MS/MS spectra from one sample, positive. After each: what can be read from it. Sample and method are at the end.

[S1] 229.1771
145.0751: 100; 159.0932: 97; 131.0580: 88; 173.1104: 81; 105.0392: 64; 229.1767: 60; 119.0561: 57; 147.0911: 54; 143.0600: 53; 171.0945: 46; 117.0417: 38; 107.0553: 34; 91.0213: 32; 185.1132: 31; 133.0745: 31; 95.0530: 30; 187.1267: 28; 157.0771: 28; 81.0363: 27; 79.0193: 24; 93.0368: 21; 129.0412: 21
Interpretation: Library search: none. No confident formula. Retention 453 s.

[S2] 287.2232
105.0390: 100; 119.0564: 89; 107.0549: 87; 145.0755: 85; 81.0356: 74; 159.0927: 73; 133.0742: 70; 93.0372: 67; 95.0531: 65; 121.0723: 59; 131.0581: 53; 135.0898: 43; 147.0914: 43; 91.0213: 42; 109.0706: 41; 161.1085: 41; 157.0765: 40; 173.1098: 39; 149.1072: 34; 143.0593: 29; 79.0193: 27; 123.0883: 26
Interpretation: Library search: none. No confident formula. Small ions: 149.1072 C9H13N2+. Retention 456 s.

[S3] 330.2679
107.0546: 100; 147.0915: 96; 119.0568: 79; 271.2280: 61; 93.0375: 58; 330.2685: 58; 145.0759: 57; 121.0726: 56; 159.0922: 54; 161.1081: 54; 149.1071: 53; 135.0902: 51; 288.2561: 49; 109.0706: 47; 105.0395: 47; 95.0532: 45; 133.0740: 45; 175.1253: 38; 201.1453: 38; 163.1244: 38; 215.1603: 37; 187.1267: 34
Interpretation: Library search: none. No confident formula. Precursor loses C2H2O to 288.2561. Retention 456 s.

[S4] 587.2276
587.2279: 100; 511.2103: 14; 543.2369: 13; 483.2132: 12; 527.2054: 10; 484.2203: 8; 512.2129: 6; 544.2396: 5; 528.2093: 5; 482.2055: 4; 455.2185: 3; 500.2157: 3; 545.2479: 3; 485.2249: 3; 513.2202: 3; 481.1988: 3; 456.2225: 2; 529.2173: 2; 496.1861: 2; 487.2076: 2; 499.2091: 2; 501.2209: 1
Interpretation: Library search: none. Candidate ion formulas, none certain: C26H39N2O11S+ (82% of fragment height). Precursor loses CO2 to 543.2369, C2H4O2 to 527.2054. Retention 458 s.

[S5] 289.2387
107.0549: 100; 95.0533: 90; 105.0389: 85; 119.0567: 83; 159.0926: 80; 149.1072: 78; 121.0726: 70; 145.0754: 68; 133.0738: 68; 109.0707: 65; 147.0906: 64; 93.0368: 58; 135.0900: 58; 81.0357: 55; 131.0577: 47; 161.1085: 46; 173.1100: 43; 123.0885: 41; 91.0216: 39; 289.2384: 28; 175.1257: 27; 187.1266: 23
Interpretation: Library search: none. No confident formula. Small ions: 149.1072 C9H13N2+. Retention 461 s.

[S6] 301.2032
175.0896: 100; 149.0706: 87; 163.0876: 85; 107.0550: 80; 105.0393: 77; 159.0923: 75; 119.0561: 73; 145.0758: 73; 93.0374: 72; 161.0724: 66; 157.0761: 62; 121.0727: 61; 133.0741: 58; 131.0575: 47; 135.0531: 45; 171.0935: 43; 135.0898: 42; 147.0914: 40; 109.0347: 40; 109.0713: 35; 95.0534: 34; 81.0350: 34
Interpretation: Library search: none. No confident formula. Small ions: 149.0706 C8H9N2O+. Retention 461 s.

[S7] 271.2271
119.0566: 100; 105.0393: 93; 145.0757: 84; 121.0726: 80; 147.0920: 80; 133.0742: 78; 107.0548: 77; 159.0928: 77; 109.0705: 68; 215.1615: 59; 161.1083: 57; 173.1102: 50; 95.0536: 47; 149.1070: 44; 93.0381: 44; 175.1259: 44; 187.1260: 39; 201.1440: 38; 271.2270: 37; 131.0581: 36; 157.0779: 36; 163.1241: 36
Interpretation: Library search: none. No confident formula. Retention 461 s.

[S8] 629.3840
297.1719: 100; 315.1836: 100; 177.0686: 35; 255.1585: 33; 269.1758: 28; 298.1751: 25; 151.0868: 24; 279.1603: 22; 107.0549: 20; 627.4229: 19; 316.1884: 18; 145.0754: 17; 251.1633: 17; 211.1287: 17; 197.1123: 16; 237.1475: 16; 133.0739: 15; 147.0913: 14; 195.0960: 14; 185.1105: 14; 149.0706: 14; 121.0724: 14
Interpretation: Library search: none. No confident formula. Small ions: 151.0868 C8H11N2O+, 149.0706 C8H9N2O+. Retention 464 s.

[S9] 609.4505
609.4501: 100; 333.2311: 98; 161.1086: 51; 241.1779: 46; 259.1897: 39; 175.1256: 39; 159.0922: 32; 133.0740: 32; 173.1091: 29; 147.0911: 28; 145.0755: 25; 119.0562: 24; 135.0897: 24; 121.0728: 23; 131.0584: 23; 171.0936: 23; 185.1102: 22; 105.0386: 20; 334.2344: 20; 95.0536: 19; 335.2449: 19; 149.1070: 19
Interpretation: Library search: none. No confident formula. Small ions: 149.1070 C9H13N2+. Retention 477 s.

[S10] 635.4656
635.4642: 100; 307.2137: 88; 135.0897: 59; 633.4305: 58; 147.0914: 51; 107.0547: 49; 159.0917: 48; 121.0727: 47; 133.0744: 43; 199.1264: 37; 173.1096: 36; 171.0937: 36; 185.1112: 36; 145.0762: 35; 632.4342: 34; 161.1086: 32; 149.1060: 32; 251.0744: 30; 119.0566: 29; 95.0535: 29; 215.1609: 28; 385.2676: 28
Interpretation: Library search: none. No confident formula. Retention 497 s.

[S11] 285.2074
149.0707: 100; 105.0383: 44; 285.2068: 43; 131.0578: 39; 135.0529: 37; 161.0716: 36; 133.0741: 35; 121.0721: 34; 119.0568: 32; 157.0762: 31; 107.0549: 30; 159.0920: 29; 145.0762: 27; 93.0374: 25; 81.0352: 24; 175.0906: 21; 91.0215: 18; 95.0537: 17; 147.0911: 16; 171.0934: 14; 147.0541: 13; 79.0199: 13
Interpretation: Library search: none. No confident formula. Retention 498 s.

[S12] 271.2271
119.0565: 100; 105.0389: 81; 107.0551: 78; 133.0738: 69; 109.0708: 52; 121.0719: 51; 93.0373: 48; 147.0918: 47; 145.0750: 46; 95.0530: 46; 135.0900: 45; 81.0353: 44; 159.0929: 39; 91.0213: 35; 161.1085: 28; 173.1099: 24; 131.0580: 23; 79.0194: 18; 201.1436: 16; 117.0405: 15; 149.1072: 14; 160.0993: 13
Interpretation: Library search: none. No confident formula. Retention 499 s.

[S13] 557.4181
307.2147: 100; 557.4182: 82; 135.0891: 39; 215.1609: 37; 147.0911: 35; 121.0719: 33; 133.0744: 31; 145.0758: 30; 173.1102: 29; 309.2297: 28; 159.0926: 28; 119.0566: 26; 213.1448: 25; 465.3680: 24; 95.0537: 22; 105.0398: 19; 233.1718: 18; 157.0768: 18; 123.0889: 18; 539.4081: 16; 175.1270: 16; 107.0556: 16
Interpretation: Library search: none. No confident formula. Retention 501 s.

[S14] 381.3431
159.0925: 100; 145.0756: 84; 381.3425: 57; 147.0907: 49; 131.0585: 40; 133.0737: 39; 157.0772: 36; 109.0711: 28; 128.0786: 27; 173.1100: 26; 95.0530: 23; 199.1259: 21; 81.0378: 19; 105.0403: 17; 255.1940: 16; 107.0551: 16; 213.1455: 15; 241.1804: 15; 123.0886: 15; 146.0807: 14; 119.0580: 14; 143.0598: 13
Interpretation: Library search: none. No confident formula. Retention 503 s.

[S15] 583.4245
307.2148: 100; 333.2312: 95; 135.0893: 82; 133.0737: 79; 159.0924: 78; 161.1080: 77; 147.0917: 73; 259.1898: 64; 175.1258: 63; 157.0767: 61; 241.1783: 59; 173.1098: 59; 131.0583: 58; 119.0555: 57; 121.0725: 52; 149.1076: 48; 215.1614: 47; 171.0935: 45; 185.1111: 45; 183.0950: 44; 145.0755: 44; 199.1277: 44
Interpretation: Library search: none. No confident formula. Small ions: 149.1076 C9H13N2+. Retention 509 s.

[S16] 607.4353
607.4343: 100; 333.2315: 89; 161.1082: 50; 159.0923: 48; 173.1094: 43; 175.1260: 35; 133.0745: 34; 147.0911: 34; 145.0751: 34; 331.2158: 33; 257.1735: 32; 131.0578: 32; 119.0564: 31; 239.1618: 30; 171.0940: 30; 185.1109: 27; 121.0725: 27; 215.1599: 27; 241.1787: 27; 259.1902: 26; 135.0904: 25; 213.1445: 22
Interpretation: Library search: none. No confident formula. Retention 511 s.

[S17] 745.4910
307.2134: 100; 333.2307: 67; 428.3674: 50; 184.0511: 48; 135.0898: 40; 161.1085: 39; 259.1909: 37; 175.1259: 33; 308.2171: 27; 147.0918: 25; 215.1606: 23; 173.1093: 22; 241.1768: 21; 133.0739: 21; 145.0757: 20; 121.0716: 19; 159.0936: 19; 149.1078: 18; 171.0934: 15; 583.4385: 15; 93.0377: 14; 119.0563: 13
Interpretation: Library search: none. No confident formula. Precursor loses C6H10O5 to 583.4385. Small ions: 149.1078 C9H13N2+. Retention 512 s.

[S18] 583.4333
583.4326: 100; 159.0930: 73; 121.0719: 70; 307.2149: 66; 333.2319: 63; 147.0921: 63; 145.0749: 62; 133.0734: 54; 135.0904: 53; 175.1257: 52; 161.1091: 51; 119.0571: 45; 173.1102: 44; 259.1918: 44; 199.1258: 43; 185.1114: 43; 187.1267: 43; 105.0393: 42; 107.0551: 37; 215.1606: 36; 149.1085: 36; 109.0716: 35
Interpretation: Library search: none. No confident formula. Retention 512 s.

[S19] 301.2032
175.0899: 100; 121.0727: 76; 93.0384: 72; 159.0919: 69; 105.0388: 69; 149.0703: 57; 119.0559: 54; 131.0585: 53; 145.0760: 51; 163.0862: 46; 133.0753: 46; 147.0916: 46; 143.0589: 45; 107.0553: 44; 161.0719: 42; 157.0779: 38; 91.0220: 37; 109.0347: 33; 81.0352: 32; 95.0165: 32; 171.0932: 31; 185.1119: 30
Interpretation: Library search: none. No confident formula. Small ions: 163.0862 C9H11N2O+. Retention 514 s.

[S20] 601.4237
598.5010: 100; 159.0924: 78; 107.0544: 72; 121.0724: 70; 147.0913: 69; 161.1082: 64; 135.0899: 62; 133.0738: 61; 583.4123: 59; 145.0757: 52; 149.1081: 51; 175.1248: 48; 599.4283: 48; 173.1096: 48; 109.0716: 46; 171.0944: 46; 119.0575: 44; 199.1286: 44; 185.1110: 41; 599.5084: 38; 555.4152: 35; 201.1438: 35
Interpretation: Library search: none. No confident formula. Precursor loses H2O to 583.4123. Retention 515 s.

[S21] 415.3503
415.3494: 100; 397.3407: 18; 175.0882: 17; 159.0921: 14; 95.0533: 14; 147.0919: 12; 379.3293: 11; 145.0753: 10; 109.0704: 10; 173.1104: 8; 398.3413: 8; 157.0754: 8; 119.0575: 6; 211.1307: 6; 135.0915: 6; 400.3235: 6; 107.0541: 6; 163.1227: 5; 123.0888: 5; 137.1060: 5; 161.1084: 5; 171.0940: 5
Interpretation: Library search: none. No confident formula. Precursor loses 2 H2O to 379.3293. Small ions: 163.1227 C10H15N2+, 135.0915 C8H11N2+. Retention 518 s.

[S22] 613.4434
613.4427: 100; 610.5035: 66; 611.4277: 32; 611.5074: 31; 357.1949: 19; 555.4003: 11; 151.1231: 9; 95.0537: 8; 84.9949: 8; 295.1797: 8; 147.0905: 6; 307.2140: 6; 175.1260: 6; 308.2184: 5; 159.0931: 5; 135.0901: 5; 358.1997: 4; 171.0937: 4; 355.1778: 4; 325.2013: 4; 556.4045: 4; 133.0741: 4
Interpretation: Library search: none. No confident formula. Small ions: 151.1231 C9H15N2+. Retention 524 s.

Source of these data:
Organism: Lobophytum sp.
MS platform: maXis
Study design: Extracts of soft corals of the genus Lobophytum collected at Sabang Island were profiled by LC-MS/MS for diterpenes (cembranoids) and analysed by molecular networking.
Sample: material: soft coral extract
Data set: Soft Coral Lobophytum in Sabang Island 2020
